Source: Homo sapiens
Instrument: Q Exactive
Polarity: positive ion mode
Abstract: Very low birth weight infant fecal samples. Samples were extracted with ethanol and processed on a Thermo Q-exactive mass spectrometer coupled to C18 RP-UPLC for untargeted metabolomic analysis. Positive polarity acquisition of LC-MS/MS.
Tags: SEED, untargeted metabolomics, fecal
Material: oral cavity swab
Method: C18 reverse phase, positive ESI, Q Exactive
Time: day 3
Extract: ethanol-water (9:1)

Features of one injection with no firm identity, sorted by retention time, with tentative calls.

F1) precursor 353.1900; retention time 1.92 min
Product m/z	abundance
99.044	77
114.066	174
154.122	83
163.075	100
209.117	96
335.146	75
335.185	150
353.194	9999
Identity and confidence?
Best ion formula, uncertain: C17H30NaO6+. A better scan would help confirm this. Estimated probability 0.78.
Annotated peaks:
  353.194 = C17H30NaO6+ precursor
  335.185 = C17H28NaO5+ (loss of H2O)
  209.117 = C12H17O3+ (loss of C5H13NaO3)
  163.075 = C10H11O2+ (loss of C7H19NaO4)
  99.044 = C5H7O2+

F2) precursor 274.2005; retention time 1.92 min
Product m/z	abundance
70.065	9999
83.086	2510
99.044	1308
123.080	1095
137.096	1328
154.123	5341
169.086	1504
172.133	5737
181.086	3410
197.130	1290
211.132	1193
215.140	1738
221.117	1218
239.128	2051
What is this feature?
Likely formula C14H27NO4 ([M+H]+, ion C14H28NO4+). Estimated probability 0.76.
Annotated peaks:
  211.132 = C12H19O3+ (loss of C2H9NO)
  172.133 = C9H18NO2+ (loss of C5H10O2)
  154.123 = C9H16NO+ (loss of C5H12O3)
  137.096 = C9H13O+ (loss of C5H15NO3)
  123.080 = C8H11O+ (loss of C6H17NO3)
  99.044 = C5H7O2+ (loss of C9H21NO2)
  83.086 = C6H11+ (loss of C8H17NO4)
  70.065 = C4H8N+

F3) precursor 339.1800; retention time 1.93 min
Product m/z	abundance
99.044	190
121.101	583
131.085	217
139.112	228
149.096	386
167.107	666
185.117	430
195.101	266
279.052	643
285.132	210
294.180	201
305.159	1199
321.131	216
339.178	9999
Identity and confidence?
Best ion formula, uncertain: C18H27O6+. A better scan would help confirm this. Estimated probability 0.79.
Annotated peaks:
  339.178 = C18H27O6+ precursor
  285.132 = C14H21O6+ (loss of C4H6)
  195.101 = C11H15O3+ (loss of C7H12O3)
  185.117 = C10H17O3+ (loss of C8H10O3)
  167.107 = C10H15O2+ (loss of C8H12O4)
  149.096 = C10H13O+ (loss of C8H14O5)
  139.112 = C9H15O+
  131.085 = C10H11+
  121.101 = C9H13+
  99.044 = C5H7O2+

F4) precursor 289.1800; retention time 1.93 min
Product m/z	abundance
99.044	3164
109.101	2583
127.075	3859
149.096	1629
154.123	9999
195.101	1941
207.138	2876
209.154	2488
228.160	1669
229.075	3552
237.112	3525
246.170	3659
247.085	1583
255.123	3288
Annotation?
By mass alone: 109.101 C8H13+.

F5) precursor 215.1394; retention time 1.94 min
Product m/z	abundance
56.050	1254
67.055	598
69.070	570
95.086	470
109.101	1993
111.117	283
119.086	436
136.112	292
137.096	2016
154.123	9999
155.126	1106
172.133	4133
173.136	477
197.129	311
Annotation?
Likely Dethiobiotin, CC1NC(=O)NC1CCCCCC(=O)O (C10H18N2O3, [M+H]+). Estimated probability 0.78.
Candidates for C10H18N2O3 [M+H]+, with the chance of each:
  Dethiobiotin, CC1NC(=O)NC1CCCCCC(=O)O (78%)
  something else (22%)
Annotated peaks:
  172.133 = C9H18NO2+ (loss of HNCO)
  154.123 = C9H16NO+ (loss of CH3NO2)
  137.096 = C9H13O+ (loss of CH6N2O2)
  119.086 = C9H11+ (loss of CH8N2O3)
  109.101 = C8H13+ (loss of C2H6N2O3)
  95.086 = C7H11+ (loss of C3H8N2O3)
  69.070 = C5H9+ (loss of C5H10N2O3)
  67.055 = C5H7+ (loss of C5H12N2O3)
  56.050 = C3H6N+ (loss of C7H13NO3)

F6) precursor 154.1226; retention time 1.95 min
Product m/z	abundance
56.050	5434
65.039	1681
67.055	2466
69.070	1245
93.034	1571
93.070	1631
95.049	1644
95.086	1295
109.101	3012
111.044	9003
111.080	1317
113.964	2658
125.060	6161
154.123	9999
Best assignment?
Composition C9H16NO+; not identified further. Estimated probability 0.96.
Candidates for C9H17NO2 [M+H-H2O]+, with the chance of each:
  gabapentin, NCC1(CC(=O)O)CCCCC1 (22%)
  something else (78%)
Annotated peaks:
  154.123 = C9H16NO+ precursor
  111.080 = C7H11O+ (loss of C2H5N)
  109.101 = C8H13+ (loss of CH3NO)
  95.086 = C7H11+ (loss of C2H5NO)
  95.049 = C6H7O+ (loss of C3H9N)
  93.070 = C7H9+ (loss of C2H7NO)
  69.070 = C5H9+ (loss of C4H7NO)
  67.055 = C5H7+ (loss of C4H9NO)
  65.039 = C5H5+ (loss of C4H11NO)
  56.050 = C3H6N+ (loss of C6H10O)

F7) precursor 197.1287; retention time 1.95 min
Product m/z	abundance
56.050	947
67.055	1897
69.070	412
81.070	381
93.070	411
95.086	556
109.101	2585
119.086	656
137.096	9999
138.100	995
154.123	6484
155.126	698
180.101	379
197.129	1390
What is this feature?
Likely formula C10H16N2O2 ([M+H]+, ion C10H17N2O2+). Estimated probability 0.83.
Annotated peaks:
  197.129 = C10H17N2O2+ precursor
  154.123 = C9H16NO+ (loss of HNCO)
  137.096 = C9H13O+ (loss of CH4N2O)
  119.086 = C9H11+ (loss of CH6N2O2)
  109.101 = C8H13+ (loss of C2H4N2O2)
  95.086 = C7H11+ (loss of C3H6N2O2)
  93.070 = C7H9+ (loss of C3H8N2O2)
  69.070 = C5H9+ (loss of C5H8N2O2)
  67.055 = C5H7+ (loss of C5H10N2O2)
  56.050 = C3H6N+ (loss of C7H11NO2)

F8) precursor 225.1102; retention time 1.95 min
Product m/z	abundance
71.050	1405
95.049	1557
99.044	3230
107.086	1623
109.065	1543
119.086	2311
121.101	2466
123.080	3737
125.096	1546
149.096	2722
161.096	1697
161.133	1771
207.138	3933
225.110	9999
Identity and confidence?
Composition C12H17O4+; not identified further. Another ion of the same compound would help confirm this. Estimated probability 0.96.
Annotated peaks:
  225.110 = C12H17O4+ precursor
  161.096 = C11H13O+ (loss of CH2O2 + H2O)
  149.096 = C10H13O+ (loss of C2H4O3)
  125.096 = C8H13O+ (loss of C4H4O3)
  123.080 = C8H11O+ (loss of C4H6O3)
  121.101 = C9H13+ (loss of C3H4O4)
  119.086 = C9H11+ (loss of C3H6O4)
  109.065 = C7H9O+ (loss of C5H8O3)
  107.086 = C8H11+ (loss of C4H6O4)
  99.044 = C5H7O2+ (loss of C7H10O2)
  95.049 = C6H7O+ (loss of C6H10O3)
  71.050 = C4H7O+ (loss of C8H10O3)

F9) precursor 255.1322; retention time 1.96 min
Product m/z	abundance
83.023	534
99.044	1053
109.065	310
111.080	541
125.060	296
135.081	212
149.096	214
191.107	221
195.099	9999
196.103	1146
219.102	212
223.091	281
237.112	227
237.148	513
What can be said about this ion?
Best ion formula, uncertain: C12H19N2O4+. A better scan would help confirm this. Some main peaks are unassigned, so the spectrum may be mixed.

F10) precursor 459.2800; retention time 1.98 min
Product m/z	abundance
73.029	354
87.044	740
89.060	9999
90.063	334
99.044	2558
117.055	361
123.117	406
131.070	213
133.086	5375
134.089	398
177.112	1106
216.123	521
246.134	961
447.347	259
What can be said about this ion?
Likely decaethylene glycol, OCCOCCOCCOCCOCCOCCOCCOCCOCCOCCO (C20H42O11, [M+H]+). Likely class: Organooxygen compounds. Estimated probability 0.75.
Candidates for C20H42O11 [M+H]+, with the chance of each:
  decaethylene glycol, OCCOCCOCCOCCOCCOCCOCCOCCOCCOCCO (75%)
  something else (25%)
Annotated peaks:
  177.112 = C8H17O4+ (piece *CCOCCOCCOCCO)
  133.086 = C6H13O3+ (piece *CCOCCOCCO)
  123.117 = C9H15+
  99.044 = C5H7O2+
  89.060 = C4H9O2+ (piece *CCOCCO)
  87.044 = C4H7O2+

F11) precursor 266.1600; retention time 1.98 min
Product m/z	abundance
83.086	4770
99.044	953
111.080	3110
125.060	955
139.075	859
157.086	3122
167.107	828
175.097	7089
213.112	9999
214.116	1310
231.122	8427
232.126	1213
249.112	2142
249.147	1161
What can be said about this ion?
A weak lead: MG 8:1;O2, C11H20O6, [M+NH4]+. Estimated probability 0.78.
Annotated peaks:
  231.122 = C11H19O5+ (loss of H2O + NH3)
  213.112 = C11H17O4+ (loss of 2 H2O + NH3)
  175.097 = C8H15O4+ (loss of C3H9NO2)
  167.107 = C10H15O2+ (loss of CH9NO4)
  157.086 = C8H13O3+ (loss of C3H11NO3)
  139.075 = C8H11O2+ (loss of C3H13NO4)
  125.060 = C7H9O2+ (loss of C4H15NO4)
  111.080 = C7H11O+ (loss of C4H13NO5)
  99.044 = C5H7O2+ (loss of C6H17NO4)
  83.086 = C6H11+ (loss of C5H13NO6)

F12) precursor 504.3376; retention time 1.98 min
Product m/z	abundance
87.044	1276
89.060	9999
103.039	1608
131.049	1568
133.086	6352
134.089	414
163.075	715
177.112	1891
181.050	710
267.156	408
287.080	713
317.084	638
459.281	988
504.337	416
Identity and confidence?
Tentatively CCOCCOCCOCCOCCOCCOCCOCCOCCOCCOCCO (C22H46O11, [M+NH4]+). Likely class: Organooxygen compounds. Estimated probability 0.61.
Candidates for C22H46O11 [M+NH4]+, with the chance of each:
  CCOCCOCCOCCOCCOCCOCCOCCOCCOCCOCCO (61%)
  OCCOCCOCCOCCOCCCCOCCOCCOCCOCCOCCO (3%)
  something else (36%)
Annotated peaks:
  504.337 = C22H50NO11+ precursor
  459.281 = C20H43O11+ (loss of C2H7N)
  181.050 = C9H9O4+
  177.112 = C8H17O4+
  163.075 = C10H11O2+
  133.086 = C6H13O3+
  131.049 = C9H7O+
  103.039 = C4H7O3+
  89.060 = C4H9O2+
  87.044 = C4H7O2+

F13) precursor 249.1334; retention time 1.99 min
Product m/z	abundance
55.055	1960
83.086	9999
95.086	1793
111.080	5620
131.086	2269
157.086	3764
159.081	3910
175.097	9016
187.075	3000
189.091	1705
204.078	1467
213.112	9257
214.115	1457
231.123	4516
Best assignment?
A weak lead: MG 8:1;O2, C11H20O6, [M+H]+. Estimated probability 0.55.
Annotated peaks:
  231.123 = C11H19O5+ (loss of H2O)
  213.112 = C11H17O4+ (loss of 2 H2O)
  175.097 = C8H15O4+ (loss of C3H6O2)
  159.081 = C11H11O+ (loss of H10O5)
  157.086 = C8H13O3+ (loss of C3H8O3)
  131.086 = C10H11+ (loss of CH10O6)
  111.080 = C7H11O+ (loss of C4H10O5)
  95.086 = C7H11+ (loss of C4H10O6)
  83.086 = C6H11+ (loss of C5H10O6)
  55.055 = C4H7+ (loss of C7H14O6)

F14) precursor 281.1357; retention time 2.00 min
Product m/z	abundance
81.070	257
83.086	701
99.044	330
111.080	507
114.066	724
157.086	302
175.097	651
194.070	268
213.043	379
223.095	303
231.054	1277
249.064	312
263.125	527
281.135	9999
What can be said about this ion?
Likely formula C13H22O5 ([M+Na]+, ion C13H22NaO5+). A better scan would help confirm this. Estimated probability 0.76.
Annotated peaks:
  281.135 = C13H22NaO5+ precursor
  263.125 = C13H20NaO4+ (loss of H2O)
  175.097 = C8H15O4+ (loss of C5H7NaO)
  157.086 = C8H13O3+ (loss of C5H9NaO2)
  111.080 = C7H11O+ (loss of C6H11NaO4)
  99.044 = C5H7O2+ (loss of C8H15NaO3)
  83.086 = C6H11+ (loss of C7H11NaO5)
  81.070 = C6H9+

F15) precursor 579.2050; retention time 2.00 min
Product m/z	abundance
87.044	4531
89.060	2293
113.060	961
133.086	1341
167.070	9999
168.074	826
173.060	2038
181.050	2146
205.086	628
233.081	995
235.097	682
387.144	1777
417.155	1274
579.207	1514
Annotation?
Best ion formula, uncertain: C28H35O13+. Estimated probability 0.58.
Annotated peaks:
  579.207 = C28H35O13+ precursor
  417.155 = C22H25O8+ (loss of C6H10O5)
  387.144 = C21H23O7+ (loss of C7H12O6)
  235.097 = C13H15O4+
  233.081 = C13H13O4+
  205.086 = C12H13O3+
  181.050 = C9H9O4+
  173.060 = C11H9O2+
  167.070 = C9H11O3+
  133.086 = C6H13O3+
  113.060 = C6H9O2+
  89.060 = C4H9O2+
  87.044 = C4H7O2+

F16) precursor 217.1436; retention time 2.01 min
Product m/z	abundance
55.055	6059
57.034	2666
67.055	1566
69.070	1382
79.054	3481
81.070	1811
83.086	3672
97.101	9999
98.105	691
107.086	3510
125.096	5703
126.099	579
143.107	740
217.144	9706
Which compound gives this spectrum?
A weak lead: MG 8:0;O, C11H22O5, [M+H-H2O]+. Estimated probability 0.78.
Annotated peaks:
  217.144 = C11H21O4+ precursor
  143.107 = C8H15O2+ (loss of C3H6O2)
  125.096 = C8H13O+ (loss of C3H8O3)
  107.086 = C8H11+ (loss of C3H10O4)
  97.101 = C7H13+ (loss of C4H8O4)
  83.086 = C6H11+ (loss of C5H10O4)
  81.070 = C6H9+ (loss of C5H12O4)
  79.054 = C6H7+ (loss of C5H14O4)
  69.070 = C5H9+ (loss of C6H12O4)
  67.055 = C5H7+ (loss of C6H14O4)
  57.034 = C3H5O+ (loss of C8H16O3)
  55.055 = C4H7+ (loss of C7H14O4)

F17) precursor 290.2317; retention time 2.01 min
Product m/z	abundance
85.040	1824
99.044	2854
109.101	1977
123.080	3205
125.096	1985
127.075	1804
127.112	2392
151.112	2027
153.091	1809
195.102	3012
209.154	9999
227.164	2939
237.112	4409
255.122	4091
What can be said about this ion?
Best ion formula, uncertain: C15H32NO4+. Estimated probability 0.61.
Annotated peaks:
  227.164 = C13H23O3+ (loss of C2H9NO)
  209.154 = C13H21O2+ (loss of C2H11NO2)
  153.091 = C9H13O2+ (loss of C6H19NO2)
  151.112 = C10H15O+ (loss of C5H17NO3)
  127.112 = C8H15O+ (loss of C7H17NO3)
  127.075 = C7H11O2+ (loss of C8H21NO2)
  125.096 = C8H13O+ (loss of C7H19NO3)
  123.080 = C8H11O+ (loss of C7H21NO3)
  109.101 = C8H13+ (loss of C7H19NO4)
  99.044 = C5H7O2+ (loss of C10H25NO2)

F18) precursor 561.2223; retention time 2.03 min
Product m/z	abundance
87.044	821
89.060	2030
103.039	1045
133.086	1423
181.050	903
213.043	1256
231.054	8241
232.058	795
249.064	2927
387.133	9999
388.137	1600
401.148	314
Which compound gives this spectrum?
By mass alone: 103.039 C4H7O3+, 89.060 C4H9O2+, 87.044 C4H7O2+. Possible markers: 89.060 (polyethylene glycol unit).

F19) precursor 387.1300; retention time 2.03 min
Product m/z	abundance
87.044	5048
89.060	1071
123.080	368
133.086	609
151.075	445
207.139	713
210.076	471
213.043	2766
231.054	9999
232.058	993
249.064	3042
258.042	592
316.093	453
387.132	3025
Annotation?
Candidate ion formulas, none certain: C18H19N4O6+ (score 0.66, explains 97%). The first would be C18H18N4O6 as [M+H]+. Assuming C18H19N4O6+: fragments: 316.093 C15H14N3O5+, 249.064 C15H9N2O2+, 210.076 C10H12NO4+, 151.075 C9H11O2+, 133.086 C6H13O3+, 89.060 C4H9O2+, 87.044 C4H7O2+.

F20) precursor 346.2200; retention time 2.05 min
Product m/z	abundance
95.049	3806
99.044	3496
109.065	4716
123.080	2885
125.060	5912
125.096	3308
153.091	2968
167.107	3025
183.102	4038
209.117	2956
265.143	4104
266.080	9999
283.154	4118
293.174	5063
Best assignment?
Likely formula C17H28O6 ([M+NH4]+, ion C17H32NO6+). A better scan would help confirm this. Estimated probability 0.79.
Annotated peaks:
  293.174 = C17H25O4+ (loss of 2 H2O + NH3)
  283.154 = C15H23O5+ (loss of C2H9NO)
  265.143 = C15H21O4+ (loss of C2H11NO2)
  183.102 = C10H15O3+ (loss of C7H17NO3)
  167.107 = C10H15O2+ (loss of C7H17NO4)
  153.091 = C9H13O2+ (loss of C8H19NO4)
  125.096 = C8H13O+
  125.060 = C7H9O2+
  123.080 = C8H11O+
  109.065 = C7H9O+
  99.044 = C5H7O2+
  95.049 = C6H7O+

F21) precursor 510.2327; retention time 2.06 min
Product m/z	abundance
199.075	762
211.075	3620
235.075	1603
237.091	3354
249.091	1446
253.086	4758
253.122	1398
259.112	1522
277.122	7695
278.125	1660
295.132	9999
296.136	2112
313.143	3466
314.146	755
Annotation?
Likely formula C25H32O10 ([M+NH4]+, ion C25H36NO10+). Estimated probability 1.00.
Annotated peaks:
  313.143 = C19H21O4+ (loss of C6H15NO6)
  277.122 = C19H17O2+
  259.112 = C19H15O+
  253.122 = C17H17O2+
  253.086 = C16H13O3+
  249.091 = C17H13O2+
  237.091 = C16H13O2+
  235.075 = C16H11O2+
  211.075 = C14H11O2+
  199.075 = C13H11O2+

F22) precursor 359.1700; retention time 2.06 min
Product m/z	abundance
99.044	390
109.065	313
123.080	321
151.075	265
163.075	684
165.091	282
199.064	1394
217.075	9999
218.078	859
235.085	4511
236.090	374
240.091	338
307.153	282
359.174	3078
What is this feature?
Candidate ion formulas, none certain: C18H23N4O4+ (score 0.08, explains 100%).

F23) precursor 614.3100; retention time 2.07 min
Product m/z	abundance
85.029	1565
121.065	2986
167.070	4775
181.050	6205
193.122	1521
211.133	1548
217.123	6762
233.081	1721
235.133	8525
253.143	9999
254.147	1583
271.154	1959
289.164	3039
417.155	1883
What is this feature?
By mass alone: 85.029 C4H5O2+. Candidate ion formulas, none certain: C37H44NO7+ (score 0.16, explains 93%).

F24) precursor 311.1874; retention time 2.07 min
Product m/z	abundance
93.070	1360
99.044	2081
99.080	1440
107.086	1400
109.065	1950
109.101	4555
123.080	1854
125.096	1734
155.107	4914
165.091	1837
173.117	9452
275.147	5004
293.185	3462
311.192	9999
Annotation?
By mass alone: 109.101 C8H13+, 107.086 C8H11+, 93.070 C7H9+.

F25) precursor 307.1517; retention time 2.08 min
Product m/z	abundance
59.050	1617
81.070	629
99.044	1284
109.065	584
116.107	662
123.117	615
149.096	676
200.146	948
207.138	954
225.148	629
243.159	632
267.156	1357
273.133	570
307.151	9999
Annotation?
Likely formula C15H24O5 ([M+Na]+, ion C15H24NaO5+). A better scan would help confirm this. Estimated probability 0.84.
Annotated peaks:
  307.151 = C15H24NaO5+ precursor
  243.159 = C13H23O4+ (loss of C2HNaO)
  225.148 = C13H21O3+ (loss of C2H3NaO2)
  207.138 = C13H19O2+ (loss of C2H5NaO3)
  149.096 = C10H13O+ (loss of C5H11NaO4)
  123.117 = C9H15+ (loss of C6H9NaO5)
  109.065 = C7H9O+ (loss of C8H15NaO4)
  99.044 = C5H7O2+
  81.070 = C6H9+
  59.050 = C3H7O+

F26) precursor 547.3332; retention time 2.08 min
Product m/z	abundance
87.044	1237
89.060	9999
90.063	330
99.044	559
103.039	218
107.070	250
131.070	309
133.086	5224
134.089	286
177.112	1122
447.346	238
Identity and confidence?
Likely dodecaethylene glycol, OCCOCCOCCOCCOCCOCCOCCOCCOCCOCCOCCOCCO (C24H50O13, [M+H]+). Likely class: Organooxygen compounds. Estimated probability 0.84.
Candidates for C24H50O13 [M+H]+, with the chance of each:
  dodecaethylene glycol, OCCOCCOCCOCCOCCOCCOCCOCCOCCOCCOCCOCCO (84%)
  something else (16%)
Annotated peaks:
  177.112 = C8H17O4+ (piece *CCOCCOCCOCCO)
  133.086 = C6H13O3+ (piece *CCOCCOCCO)
  99.044 = C5H7O2+
  89.060 = C4H9O2+ (piece *CCOCCO)
  87.044 = C4H7O2+

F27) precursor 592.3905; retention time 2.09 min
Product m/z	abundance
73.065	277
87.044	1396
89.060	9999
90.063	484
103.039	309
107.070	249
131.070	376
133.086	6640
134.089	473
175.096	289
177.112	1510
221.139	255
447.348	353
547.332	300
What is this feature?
Likely formula C26H54O13 ([M+NH4]+, ion C26H58NO13+). Likely class: Organooxygen compounds. Estimated probability 0.77.
Candidates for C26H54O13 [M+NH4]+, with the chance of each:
  CCOCCOCCOCCOCCOCCOCCOCCOCCOCCOCCOCCOCCO (43%)
  OCCOCCOCCOCCOCCOCCCCOCCOCCOCCOCCOCCOCCO (5%)
  something else (52%)
Annotated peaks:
  177.112 = C8H17O4+
  133.086 = C6H13O3+
  89.060 = C4H9O2+
  87.044 = C4H7O2+

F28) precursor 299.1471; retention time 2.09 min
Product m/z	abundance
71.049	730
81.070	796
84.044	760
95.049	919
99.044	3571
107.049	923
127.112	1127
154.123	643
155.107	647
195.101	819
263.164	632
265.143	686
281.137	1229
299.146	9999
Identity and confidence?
Mass differences fit H2O to 281.137. By mass alone: 84.044 C4H6NO+, 81.070 C6H9+. Possible markers: 84.044 (glutamate or glutamine fragment).

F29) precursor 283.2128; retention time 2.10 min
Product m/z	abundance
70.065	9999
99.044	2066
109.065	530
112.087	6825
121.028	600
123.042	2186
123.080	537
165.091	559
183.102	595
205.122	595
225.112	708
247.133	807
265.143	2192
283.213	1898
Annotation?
By mass alone: 70.065 C4H8N+. Possible markers: 70.065 (proline immonium). Candidate ion formulas, none certain: C14H27N4O2+ (score 0.16, explains 72%).
